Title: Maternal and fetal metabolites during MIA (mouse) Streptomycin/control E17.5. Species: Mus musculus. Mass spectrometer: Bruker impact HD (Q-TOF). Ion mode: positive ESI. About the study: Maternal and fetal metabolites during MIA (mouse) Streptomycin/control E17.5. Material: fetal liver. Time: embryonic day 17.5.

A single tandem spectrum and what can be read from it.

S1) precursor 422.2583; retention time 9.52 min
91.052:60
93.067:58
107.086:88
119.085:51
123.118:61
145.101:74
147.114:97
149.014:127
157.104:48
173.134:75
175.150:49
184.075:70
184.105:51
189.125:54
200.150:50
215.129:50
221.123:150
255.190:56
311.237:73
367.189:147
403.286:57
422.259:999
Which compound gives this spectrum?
Low-mass fragments fit 145.101 C11H13+, 123.118 C9H15+, 107.086 C8H11+.
